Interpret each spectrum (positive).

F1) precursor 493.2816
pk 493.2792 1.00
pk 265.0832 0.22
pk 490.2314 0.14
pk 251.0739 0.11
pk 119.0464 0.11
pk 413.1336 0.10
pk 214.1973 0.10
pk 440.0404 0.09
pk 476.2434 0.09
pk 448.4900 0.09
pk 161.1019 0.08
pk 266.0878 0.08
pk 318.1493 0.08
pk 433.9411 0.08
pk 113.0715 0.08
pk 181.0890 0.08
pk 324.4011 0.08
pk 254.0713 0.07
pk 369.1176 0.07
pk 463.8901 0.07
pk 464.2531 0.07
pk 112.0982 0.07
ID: Composition C28H37N4O4+; not identified further. A better scan would help confirm this. Eluted at 2.4 min.

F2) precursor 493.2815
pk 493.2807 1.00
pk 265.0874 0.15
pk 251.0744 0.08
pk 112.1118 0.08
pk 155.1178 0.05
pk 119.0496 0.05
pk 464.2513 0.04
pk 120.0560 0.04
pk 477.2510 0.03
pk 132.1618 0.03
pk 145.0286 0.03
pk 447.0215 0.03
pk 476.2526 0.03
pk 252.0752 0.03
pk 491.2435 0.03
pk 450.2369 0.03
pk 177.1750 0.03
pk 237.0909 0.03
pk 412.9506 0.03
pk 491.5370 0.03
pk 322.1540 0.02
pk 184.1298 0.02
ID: [M+H]+ of C28H36N4O4; a weak lead is O=C1C2c3cc(ccc3OC2c2ccc(O)cc2)C2CC(O)=NCCCN1CCCCNCCCN2 or something close to it. A better scan would help confirm this. Confidence 0.51. Eluted at 2.4 min.
Structure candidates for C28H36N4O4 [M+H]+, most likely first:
  0.38 O=C1C2c3cc(ccc3OC2c2ccc(O)cc2)C2CC(O)=NCCCN1CCCCNCCCN2
  0.11 O=C1CC2NCCCNCCCCN(CCCN1)C(=O)C1c3c(cccc32)OC1c1ccc(O)cc1
  0.05 O=C1CC2NCCCNCCCCN(CCCN1)C(=O)C=Cc1ccc(O)c(c1)Oc1ccc2cc1
  0.46 something else
Peaks:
  112.1118 C7H14N+
  119.0496 C8H7O+
  120.0560 C6H6N3+
  145.0286 C9H5O2+
  155.1178 C8H15N2O+
  237.0909 C16H13O2+
  265.0874 C17H13O3+
  322.1540 C19H20N3O2+
  450.2369 C26H32N3O4+
  464.2513 C27H34N3O4+
  476.2526 C28H34N3O4+
  477.2510 C27H33N4O4+
  493.2807 C28H37N4O4+ (precursor)

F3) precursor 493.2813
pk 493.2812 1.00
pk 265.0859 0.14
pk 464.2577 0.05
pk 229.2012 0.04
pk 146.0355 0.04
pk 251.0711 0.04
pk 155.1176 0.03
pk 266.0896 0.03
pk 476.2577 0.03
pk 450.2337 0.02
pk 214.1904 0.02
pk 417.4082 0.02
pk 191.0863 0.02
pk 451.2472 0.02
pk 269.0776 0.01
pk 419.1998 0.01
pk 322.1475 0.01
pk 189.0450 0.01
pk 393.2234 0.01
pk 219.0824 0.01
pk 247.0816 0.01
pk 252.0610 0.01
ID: [M+H]+ of C28H36N4O4; a weak lead is O=C1C2c3cc(ccc3OC2c2ccc(O)cc2)C2CC(O)=NCCCN1CCCCNCCCN2 or something close to it. A better scan would help confirm this. Confidence 0.51. Eluted at 2.4 min.
Structure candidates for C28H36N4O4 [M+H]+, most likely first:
  0.38 O=C1C2c3cc(ccc3OC2c2ccc(O)cc2)C2CC(O)=NCCCN1CCCCNCCCN2
  0.11 O=C1CC2NCCCNCCCCN(CCCN1)C(=O)C1c3c(cccc32)OC1c1ccc(O)cc1
  0.05 O=C1CC2NCCCNCCCCN(CCCN1)C(=O)C=Cc1ccc(O)c(c1)Oc1ccc2cc1
  0.46 something else
Peaks:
  146.0355 C7H4N3O+
  155.1176 C8H15N2O+
  191.0863 C15H11+
  214.1904 C11H24N3O+
  219.0824 C16H11O+
  229.2012 C11H25N4O+
  247.0816 C11H11N4O3+
  251.0711 C16H11O3+
  265.0859 C17H13O3+
  419.1998 C25H27N2O4+
  464.2577 C27H34N3O4+
  476.2577 C28H34N3O4+
  493.2812 C28H37N4O4+ (precursor)

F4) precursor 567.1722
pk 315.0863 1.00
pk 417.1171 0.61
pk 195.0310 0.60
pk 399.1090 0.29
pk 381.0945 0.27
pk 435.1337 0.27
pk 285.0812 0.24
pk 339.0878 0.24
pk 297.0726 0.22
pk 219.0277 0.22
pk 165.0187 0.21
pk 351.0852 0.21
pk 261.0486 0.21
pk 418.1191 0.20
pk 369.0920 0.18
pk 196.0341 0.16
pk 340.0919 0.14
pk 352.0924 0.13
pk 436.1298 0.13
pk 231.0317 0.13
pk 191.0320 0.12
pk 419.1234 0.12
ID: [M+H]+ of C26H30O14; a weak lead is O=C1CC(c2ccc(O)cc2)Oc2cc(O)c(C3OC(CO)C(O)C(O)C3OC3OCC(O)C(O)C3O)c(O)c21 or something close to it. Likely class: Flavonoids. Confidence 0.51. Eluted at 2.5 min.
Peaks:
  165.0187 C8H5O4+
  191.0320 C10H7O4+
  219.0277 C11H7O5+
  285.0812 C9H17O10+
  315.0863 C17H15O6+
  339.0878 C19H15O6+
  417.1171 C21H21O9+

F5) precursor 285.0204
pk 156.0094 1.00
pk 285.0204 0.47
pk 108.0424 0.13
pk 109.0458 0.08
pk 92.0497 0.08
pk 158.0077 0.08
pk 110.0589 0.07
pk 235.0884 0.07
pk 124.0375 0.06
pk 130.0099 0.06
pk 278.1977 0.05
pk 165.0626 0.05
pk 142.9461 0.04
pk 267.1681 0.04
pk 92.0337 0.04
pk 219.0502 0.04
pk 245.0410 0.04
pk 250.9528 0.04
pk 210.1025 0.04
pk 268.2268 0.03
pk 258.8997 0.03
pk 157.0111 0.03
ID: [M+H]+ of C10H9ClN4O2S; best candidate, uncertain: Sulfachloropyridazine, Nc1ccc(S(=O)(=O)Nc2ccc(Cl)nn2)cc1. Likely class: Benzene and substituted derivatives. Confidence 0.56. Eluted at 2.5 min.
Structure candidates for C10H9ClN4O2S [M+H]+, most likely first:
  0.56 Sulfachloropyridazine, Nc1ccc(S(=O)(=O)Nc2ccc(Cl)nn2)cc1
  0.37 Sulfaclozine, Nc1ccc(S(=O)(=O)Nc2cncc(Cl)n2)cc1
  0.07 something else
Peaks:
  92.0497 C6H6N+
  142.9461 C4ClN2S+
  285.0204 C10H10ClN4O2S+ (precursor)

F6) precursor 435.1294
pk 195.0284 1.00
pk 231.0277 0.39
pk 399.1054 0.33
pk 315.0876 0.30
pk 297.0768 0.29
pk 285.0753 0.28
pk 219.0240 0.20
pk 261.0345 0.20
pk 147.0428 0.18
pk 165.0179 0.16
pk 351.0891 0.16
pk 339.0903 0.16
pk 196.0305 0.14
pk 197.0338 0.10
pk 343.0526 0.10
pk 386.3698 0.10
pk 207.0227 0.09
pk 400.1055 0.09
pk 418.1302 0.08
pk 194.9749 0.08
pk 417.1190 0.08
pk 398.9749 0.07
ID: [M+H]+ of C21H22O10; probably Hemiphloin, O=C1CC(c2ccc(O)cc2)Oc2cc(O)c(C3OC(CO)C(O)C(O)C3O)c(O)c21 or a near isomer. Confidence 0.83. Eluted at 2.5 min.
Structure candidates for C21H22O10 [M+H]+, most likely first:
  0.42 Hemiphloin, O=C1CC(c2ccc(O)cc2)Oc2cc(O)c(C3OC(CO)C(O)C(O)C3O)c(O)c21
  0.10 8-C-Glucosylnaringenin, O=C1CC(c2ccc(O)cc2)Oc2c1c(O)cc(O)c2C1OC(CO)C(O)C(O)C1O
  0.48 something else
Peaks:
  147.0428 C9H7O2+
  165.0179 C8H5O4+
  195.0284 C9H7O5+
  231.0277 C12H7O5+
  285.0753 C16H13O5+
  297.0768 C17H13O5+
  315.0876 C17H15O6+
  351.0891 C20H15O6+
  399.1054 C21H19O8+
  417.1190 C21H21O9+

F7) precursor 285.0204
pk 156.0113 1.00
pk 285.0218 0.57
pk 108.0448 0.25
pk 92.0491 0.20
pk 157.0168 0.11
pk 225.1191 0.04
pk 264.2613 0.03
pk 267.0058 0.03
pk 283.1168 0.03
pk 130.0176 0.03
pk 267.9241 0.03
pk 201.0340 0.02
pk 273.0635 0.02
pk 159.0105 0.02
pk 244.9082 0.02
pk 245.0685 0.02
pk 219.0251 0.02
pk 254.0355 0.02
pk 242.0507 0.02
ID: Likely Sulfachloropyridazine, Nc1ccc(S(=O)(=O)Nc2ccc(Cl)nn2)cc1 (C10H9ClN4O2S, [M+H]+). Likely class: Benzene and substituted derivatives. Confidence 0.88. Eluted at 2.5 min.
Structure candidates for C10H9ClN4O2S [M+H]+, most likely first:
  0.88 Sulfachloropyridazine, Nc1ccc(S(=O)(=O)Nc2ccc(Cl)nn2)cc1
  0.04 Sulfaclozine, Nc1ccc(S(=O)(=O)Nc2cncc(Cl)n2)cc1
  0.08 something else
Peaks:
  92.0491 C6H6N+ from *c1ccc(N)cc1
  108.0448 C6H6NO+
  156.0113 C6H6NO2S+ from *S(=O)(=O)c1ccc(N)cc1
  285.0218 C10H10ClN4O2S+ (precursor)

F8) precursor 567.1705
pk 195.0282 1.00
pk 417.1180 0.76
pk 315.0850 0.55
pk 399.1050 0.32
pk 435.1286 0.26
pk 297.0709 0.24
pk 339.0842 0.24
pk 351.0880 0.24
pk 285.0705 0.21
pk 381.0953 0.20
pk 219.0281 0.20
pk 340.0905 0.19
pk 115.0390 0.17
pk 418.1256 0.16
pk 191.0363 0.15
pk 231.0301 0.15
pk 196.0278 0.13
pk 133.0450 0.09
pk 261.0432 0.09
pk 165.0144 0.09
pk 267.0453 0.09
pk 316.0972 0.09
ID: [M+H]+ of C26H30O14; a weak lead is O=C1CC(c2ccc(O)cc2)Oc2cc(O)c(C3OC(CO)C(O)C(O)C3OC3OCC(O)C(O)C3O)c(O)c21 or something close to it. Likely class: Flavonoids. Confidence 0.51. Eluted at 2.5 min.
Peaks:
  115.0390 C5H7O3+
  195.0282 C9H7O5+
  219.0281 C11H7O5+
  231.0301 C12H7O5+
  261.0432 C6H13O11+
  315.0850 C17H15O6+
  339.0842 C19H15O6+
  399.1050 C21H19O8+
  417.1180 C21H21O9+
  435.1286 C21H23O10+

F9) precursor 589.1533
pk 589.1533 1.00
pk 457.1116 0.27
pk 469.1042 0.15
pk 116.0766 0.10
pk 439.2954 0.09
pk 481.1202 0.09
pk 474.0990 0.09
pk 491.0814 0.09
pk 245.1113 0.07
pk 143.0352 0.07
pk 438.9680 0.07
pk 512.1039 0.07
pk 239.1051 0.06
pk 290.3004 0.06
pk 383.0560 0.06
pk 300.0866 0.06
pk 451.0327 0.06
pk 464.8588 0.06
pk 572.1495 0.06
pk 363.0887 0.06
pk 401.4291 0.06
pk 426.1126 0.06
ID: Composition C26H30NaO14+; not identified further. Another ion of the same compound would help confirm this. Eluted at 2.5 min.

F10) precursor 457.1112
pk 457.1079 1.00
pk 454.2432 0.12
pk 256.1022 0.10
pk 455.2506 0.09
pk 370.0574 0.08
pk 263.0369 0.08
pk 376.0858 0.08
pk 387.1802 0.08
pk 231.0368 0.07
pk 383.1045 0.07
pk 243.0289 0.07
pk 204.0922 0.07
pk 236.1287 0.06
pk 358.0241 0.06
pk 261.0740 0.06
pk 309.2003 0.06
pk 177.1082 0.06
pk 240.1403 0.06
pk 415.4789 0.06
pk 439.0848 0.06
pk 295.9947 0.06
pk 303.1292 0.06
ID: Composition C21H22NaO10+; not identified further. Another ion of the same compound would help confirm this. Eluted at 2.5 min.

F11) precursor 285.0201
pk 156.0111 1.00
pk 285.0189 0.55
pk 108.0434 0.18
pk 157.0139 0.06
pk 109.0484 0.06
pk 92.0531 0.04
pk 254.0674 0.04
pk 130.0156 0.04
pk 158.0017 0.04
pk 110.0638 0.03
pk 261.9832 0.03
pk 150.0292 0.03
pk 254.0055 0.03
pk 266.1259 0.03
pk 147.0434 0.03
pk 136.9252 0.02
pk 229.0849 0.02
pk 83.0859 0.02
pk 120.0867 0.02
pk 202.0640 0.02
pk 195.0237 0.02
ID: [M+H]+ of C10H9ClN4O2S; best candidate, uncertain: Sulfachloropyridazine, Nc1ccc(S(=O)(=O)Nc2ccc(Cl)nn2)cc1. Confidence 0.61. Eluted at 2.5 min.
Structure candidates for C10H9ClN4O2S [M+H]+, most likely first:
  0.61 Sulfachloropyridazine, Nc1ccc(S(=O)(=O)Nc2ccc(Cl)nn2)cc1
  0.39 something else
Peaks:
  108.0434 C6H6NO+
  130.0156 C4H5ClN3+
  156.0111 C6H6NO2S+
  285.0189 C10H10ClN4O2S+ (precursor)

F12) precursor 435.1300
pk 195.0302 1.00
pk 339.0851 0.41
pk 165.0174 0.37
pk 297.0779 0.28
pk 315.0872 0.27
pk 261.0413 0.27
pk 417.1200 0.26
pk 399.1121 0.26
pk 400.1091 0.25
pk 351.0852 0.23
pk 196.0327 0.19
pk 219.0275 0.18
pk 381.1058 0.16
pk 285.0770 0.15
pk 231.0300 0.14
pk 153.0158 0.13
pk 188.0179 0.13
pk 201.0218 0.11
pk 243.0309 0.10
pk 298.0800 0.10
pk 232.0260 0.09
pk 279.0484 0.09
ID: [M+H]+ of C21H22O10; probably Hemiphloin, O=C1CC(c2ccc(O)cc2)Oc2cc(O)c(C3OC(CO)C(O)C(O)C3O)c(O)c21 or a near isomer. Confidence 0.79. Eluted at 2.5 min.
Structure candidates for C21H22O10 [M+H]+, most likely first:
  0.33 Hemiphloin, O=C1CC(c2ccc(O)cc2)Oc2cc(O)c(C3OC(CO)C(O)C(O)C3O)c(O)c21
  0.09 8-C-Glucosylnaringenin, O=C1CC(c2ccc(O)cc2)Oc2c1c(O)cc(O)c2C1OC(CO)C(O)C(O)C1O
  0.58 something else
Peaks:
  165.0174 C8H5O4+
  195.0302 C9H7O5+
  219.0275 C11H7O5+
  231.0300 C12H7O5+
  243.0309 C13H7O5+
  261.0413 C13H9O6+
  279.0484 C13H11O7+
  285.0770 C16H13O5+
  297.0779 C17H13O5+
  315.0872 C17H15O6+
  339.0851 C19H15O6+
  351.0852 C20H15O6+
  417.1200 C21H21O9+

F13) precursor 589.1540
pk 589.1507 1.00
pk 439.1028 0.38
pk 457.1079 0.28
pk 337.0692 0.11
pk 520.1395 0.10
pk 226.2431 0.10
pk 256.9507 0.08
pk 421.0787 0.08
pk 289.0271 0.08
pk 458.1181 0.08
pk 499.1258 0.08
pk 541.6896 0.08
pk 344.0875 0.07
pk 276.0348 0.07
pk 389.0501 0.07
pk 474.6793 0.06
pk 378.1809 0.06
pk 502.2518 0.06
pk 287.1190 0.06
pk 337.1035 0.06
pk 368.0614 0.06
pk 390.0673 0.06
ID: [M+Na]+ of C26H30O14; a weak lead is O=C1CC(c2ccc(O)cc2)Oc2cc(O)c(C3OC(CO)C(O)C(O)C3OC3OCC(O)C(O)C3O)c(O)c21 or something close to it. Likely class: Flavonoids. Another ion of the same compound would help confirm this. Confidence 0.51. Eluted at 2.6 min.
Peaks:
  457.1079 C21H22NaO10+
  589.1507 C26H30NaO14+ (precursor)

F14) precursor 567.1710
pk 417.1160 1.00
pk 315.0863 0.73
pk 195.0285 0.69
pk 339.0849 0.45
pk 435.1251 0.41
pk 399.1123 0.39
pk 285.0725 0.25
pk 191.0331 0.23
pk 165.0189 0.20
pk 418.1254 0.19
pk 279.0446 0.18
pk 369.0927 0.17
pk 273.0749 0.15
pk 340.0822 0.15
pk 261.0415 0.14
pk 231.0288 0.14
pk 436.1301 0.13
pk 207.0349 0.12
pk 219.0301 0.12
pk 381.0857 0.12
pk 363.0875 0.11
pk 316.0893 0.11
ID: [M+H]+ of C26H30O14; a weak lead is O=C1CC(c2ccc(O)cc2)Oc2cc(O)c(C3OC(CO)C(O)C(O)C3OC3OCC(O)C(O)C3O)c(O)c21 or something close to it. Likely class: Flavonoids. Confidence 0.51. Eluted at 2.6 min.
Peaks:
  165.0189 C8H5O4+
  191.0331 C10H7O4+
  195.0285 C9H7O5+
  219.0301 C11H7O5+
  231.0288 C12H7O5+
  261.0415 C13H9O6+
  273.0749 C15H13O5+
  315.0863 C17H15O6+
  339.0849 C19H15O6+
  381.0857 C17H17O10+
  399.1123 C14H23O13+
  417.1160 C21H21O9+
  435.1251 C21H23O10+

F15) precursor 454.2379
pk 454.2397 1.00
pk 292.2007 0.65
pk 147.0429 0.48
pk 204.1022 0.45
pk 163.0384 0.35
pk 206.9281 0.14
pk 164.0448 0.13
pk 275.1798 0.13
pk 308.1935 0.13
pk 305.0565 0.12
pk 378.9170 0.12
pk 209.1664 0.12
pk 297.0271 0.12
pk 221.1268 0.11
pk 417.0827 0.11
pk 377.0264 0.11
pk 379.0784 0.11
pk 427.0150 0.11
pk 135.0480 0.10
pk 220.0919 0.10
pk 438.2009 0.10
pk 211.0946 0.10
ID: No formula scored well. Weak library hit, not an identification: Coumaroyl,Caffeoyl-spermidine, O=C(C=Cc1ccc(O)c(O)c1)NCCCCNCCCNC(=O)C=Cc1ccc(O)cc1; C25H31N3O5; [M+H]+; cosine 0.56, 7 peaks. Eluted at 2.6 min.

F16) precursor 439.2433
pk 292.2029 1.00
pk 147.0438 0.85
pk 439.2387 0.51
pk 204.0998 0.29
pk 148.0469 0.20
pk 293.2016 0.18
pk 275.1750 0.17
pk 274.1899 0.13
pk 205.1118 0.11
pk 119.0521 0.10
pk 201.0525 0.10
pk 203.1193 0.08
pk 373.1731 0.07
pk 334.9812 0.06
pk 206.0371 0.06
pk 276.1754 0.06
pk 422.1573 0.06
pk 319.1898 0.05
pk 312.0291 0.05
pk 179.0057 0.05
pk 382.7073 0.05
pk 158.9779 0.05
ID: Tentative formulas, best first: C22H35N2O7+, score 0.09. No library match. Eluted at 2.7 min.

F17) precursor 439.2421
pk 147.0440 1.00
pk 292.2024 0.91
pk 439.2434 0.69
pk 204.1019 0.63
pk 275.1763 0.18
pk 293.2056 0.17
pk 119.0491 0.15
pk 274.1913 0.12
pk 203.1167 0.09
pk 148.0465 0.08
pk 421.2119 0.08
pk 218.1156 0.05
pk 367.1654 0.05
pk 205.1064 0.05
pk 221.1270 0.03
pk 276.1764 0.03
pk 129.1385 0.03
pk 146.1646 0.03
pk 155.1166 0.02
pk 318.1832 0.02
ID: [M+H]+ of C25H31N3O4; a weak lead is Dicoumaroyl Spermidine, O=C(C=Cc1ccc(O)cc1)NCCCCNCCCNC(=O)C=Cc1ccc(O)cc1 or something close to it. What was isolated is the M+1 isotope of that ion. Confidence 0.65. Eluted at 2.8 min.

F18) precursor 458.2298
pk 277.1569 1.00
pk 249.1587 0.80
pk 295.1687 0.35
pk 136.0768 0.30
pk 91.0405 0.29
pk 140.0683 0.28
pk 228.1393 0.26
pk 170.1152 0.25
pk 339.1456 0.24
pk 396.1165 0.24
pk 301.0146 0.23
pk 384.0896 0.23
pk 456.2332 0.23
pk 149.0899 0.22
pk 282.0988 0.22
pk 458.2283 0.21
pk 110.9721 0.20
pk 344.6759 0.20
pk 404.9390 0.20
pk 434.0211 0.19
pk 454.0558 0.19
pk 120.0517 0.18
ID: [M+H]+ of C24H31N3O6; a weak lead is Tyr-Leu-Tyr, CC(C)CC(NC(=O)C(N)Cc1ccc(O)cc1)C(=O)NC(Cc1ccc(O)cc1)C(=O)O or something close to it. A better scan would help confirm this. Confidence 0.51. Eluted at 2.8 min.
Structure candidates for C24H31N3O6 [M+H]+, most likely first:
  0.24 Tyr-Leu-Tyr, CC(C)CC(NC(=O)C(N)Cc1ccc(O)cc1)C(=O)NC(Cc1ccc(O)cc1)C(=O)O
  0.13 Tyr-Ile-Tyr, CCC(C)C(NC(=O)C(N)Cc1ccc(O)cc1)C(=O)NC(Cc1ccc(O)cc1)C(=O)O
  0.06 Leu-Tyr-Tyr, CC(C)CC(N)C(=O)NC(Cc1ccc(O)cc1)C(=O)NC(Cc1ccc(O)cc1)C(=O)O
  0.57 something else
Peaks:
  91.0405 C3H7O3+
  136.0768 C8H10NO+
  228.1393 C15H18NO+
  249.1587 C14H21N2O2+
  282.0988 C13H16NO6+
  295.1687 C20H23O2+
  458.2283 C24H32N3O6+ (precursor)

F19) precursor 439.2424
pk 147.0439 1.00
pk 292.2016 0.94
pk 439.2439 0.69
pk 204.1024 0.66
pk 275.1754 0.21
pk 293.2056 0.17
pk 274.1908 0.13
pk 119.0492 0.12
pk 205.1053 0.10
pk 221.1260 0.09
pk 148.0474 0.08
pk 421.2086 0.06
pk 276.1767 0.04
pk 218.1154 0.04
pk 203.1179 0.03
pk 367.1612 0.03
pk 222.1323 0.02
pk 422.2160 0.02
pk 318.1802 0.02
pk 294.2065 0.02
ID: [M+H]+ of C25H31N3O4; a weak lead is Dicoumaroyl Spermidine, O=C(C=Cc1ccc(O)cc1)NCCCCNCCCNC(=O)C=Cc1ccc(O)cc1 or something close to it. What was isolated is the M+1 isotope of that ion. Confidence 0.68. Eluted at 2.8 min.

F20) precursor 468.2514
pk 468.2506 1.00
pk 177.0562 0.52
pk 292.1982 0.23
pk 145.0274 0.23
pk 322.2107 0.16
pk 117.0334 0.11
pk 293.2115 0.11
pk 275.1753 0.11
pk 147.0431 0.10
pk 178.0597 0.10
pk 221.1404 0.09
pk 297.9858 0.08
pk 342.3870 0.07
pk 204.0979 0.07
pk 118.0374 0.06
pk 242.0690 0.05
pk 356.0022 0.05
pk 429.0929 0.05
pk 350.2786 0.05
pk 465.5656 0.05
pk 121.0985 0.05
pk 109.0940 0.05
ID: Ion formula probably C26H34N3O5+. Confidence 0.58. Eluted at 2.8 min.
Structure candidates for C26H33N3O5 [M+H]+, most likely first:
  0.20 COc1cc(C=CC(=O)N(CCCCN)CCCNC(=O)C=Cc2ccc(O)cc2)ccc1O
  0.09 COc1cc(C=CC(=O)NCCCCNCCCNC(=O)C=Cc2ccc(O)cc2)ccc1O
  0.07 COc1cc(C=CC(=O)N(CCCN)CCCCNC(=O)C=Cc2ccc(O)cc2)ccc1O
  0.04 COc1cc(C=CC(=O)NCCCCN(CCCN)C(=O)C=Cc2ccc(O)cc2)ccc1O
  0.60 something else
Peaks:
  117.0334 C8H5O+
  121.0985 C4H13N2O2+
  145.0274 C9H5O2+
  147.0431 C9H7O2+
  177.0562 C10H9O3+
  204.0979 C7H14N3O4+
  275.1753 C16H23N2O2+
  293.2115 C18H29O3+
  322.2107 C17H28N3O3+
  468.2506 C26H34N3O5+ (precursor)

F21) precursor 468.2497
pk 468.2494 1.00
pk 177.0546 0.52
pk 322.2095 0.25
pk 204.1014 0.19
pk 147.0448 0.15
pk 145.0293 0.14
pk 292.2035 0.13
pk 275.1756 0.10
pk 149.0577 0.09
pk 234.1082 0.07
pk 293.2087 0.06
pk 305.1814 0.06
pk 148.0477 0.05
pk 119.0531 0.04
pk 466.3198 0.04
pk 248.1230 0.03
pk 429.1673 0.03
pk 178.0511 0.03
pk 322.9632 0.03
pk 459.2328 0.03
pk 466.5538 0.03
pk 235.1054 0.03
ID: [M+H]+ of C26H33N3O5; a weak lead is COc1cc(C=CC(=O)NCCCCN(CCCN)C(=O)C=Cc2ccc(O)cc2)ccc1O or something close to it. Likely class: Cinnamic acids and derivatives. Confidence 0.52. Eluted at 2.8 min.
Structure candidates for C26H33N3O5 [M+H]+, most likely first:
  0.11 COc1cc(C=CC(=O)NCCCCN(CCCN)C(=O)C=Cc2ccc(O)cc2)ccc1O
  0.11 COc1cc(C=CC(=O)NCCCCNCCCNC(=O)C=Cc2ccc(O)cc2)ccc1O
  0.10 COc1cc(C=CC(=O)N(CCCCN)CCCNC(=O)C=Cc2ccc(O)cc2)ccc1O
  0.05 COc1cc(C=CC(=O)NCCCNCCCCNC(=O)C=Cc2ccc(O)cc2)ccc1O
  0.63 something else
Peaks:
  145.0293 C9H5O2+
  147.0448 C9H7O2+
  177.0546 C10H9O3+
  178.0511 C9H8NO3+
  204.1014 C12H14NO2+
  234.1082 C8H16N3O5+
  235.1054 C12H15N2O3+
  248.1230 C9H18N3O5+
  275.1756 C16H23N2O2+
  322.2095 C17H28N3O3+
  468.2494 C26H34N3O5+ (precursor)

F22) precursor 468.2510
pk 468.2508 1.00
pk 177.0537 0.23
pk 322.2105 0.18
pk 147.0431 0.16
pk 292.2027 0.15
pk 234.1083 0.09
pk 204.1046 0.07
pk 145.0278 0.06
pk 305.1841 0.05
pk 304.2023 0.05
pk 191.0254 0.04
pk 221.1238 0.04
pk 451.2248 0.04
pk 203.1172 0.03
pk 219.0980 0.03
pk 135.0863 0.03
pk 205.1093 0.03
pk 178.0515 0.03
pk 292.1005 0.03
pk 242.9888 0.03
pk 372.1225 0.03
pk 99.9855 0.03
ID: [M+H]+ of C26H33N3O5; a weak lead is COc1cc(C=CC(=O)NCCCNCCCCNC(=O)C=Cc2ccc(O)cc2)ccc1O or something close to it. Confidence 0.51. Eluted at 2.9 min.
Structure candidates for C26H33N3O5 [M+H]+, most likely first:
  0.18 COc1cc(C=CC(=O)N(CCCN)CCCCNC(=O)C=Cc2ccc(O)cc2)ccc1O
  0.12 COc1cc(C=CC(=O)NCCCCN(CCCN)C(=O)C=Cc2ccc(O)cc2)ccc1O
  0.11 COc1cc(C=CC(=O)N(CCCCN)CCCNC(=O)C=Cc2ccc(O)cc2)ccc1O
  0.10 COc1cc(C=CC(=O)NCCCN(CCCCN)C(=O)C=Cc2ccc(O)cc2)ccc1O
  0.10 COc1cc(C=CC(=O)NCCCNCCCCNC(=O)C=Cc2ccc(O)cc2)ccc1O
  0.39 something else
Peaks:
  145.0278 C9H5O2+
  147.0431 C9H7O2+
  177.0537 C10H9O3+
  178.0515 C9H8NO3+
  203.1172 C12H15N2O+
  219.0980 C8H15N2O5+
  234.1083 C8H16N3O5+
  292.2027 C16H26N3O2+
  304.2023 C17H26N3O2+
  305.1841 C17H25N2O3+
  322.2105 C17H28N3O3+
  451.2248 C26H31N2O5+
  468.2508 C26H34N3O5+ (precursor)

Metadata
Source: Homo sapiens
MS platform: impact
Time: day 0
Material: feces
Method: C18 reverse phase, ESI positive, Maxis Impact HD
Clinical group: healthy
Extract: ethanol-water (9:1)
Dataset: Malawi Legume Study
Repository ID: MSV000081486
